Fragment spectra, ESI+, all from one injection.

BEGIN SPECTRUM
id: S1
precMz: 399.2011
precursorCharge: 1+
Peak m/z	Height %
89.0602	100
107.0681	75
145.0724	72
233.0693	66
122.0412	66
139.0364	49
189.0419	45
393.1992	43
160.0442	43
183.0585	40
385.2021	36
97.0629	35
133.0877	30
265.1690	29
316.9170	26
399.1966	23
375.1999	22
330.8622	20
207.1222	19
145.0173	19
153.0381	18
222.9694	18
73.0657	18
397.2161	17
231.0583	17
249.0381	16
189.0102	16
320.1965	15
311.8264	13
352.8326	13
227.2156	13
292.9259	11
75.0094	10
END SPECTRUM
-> No confident match or formula. RT = 691 s

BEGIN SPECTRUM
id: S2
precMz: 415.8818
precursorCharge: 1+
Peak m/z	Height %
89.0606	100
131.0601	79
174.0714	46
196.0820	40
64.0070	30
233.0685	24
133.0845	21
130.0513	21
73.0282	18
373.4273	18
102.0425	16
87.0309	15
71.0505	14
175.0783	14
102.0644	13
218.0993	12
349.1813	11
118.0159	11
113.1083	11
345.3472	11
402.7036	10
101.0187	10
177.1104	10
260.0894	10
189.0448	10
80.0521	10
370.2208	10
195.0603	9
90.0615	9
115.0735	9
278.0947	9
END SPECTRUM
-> No annotation. RT = 697 s

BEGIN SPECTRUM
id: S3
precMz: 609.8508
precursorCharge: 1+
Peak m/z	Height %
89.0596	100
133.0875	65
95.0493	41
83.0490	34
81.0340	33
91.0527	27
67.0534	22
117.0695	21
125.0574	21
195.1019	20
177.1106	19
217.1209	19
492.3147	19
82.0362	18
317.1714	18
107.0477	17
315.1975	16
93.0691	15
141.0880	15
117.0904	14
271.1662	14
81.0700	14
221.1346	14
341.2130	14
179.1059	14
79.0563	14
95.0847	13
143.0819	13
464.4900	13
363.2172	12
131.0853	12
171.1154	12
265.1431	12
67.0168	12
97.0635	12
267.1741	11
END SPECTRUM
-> No annotation. RT = 697 s

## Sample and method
Organism: Mus musculus
Acquired on: 6545 Q-TOF LC/MS
Run details: health: ARDS; latitude and longitude as deposited: 40.00 N, 83.02 W; extract: chloroform-methanol-water (1:3:1); treatment: ARDS, sham treatment; material: bronchoalveolar lavage fluid
Title: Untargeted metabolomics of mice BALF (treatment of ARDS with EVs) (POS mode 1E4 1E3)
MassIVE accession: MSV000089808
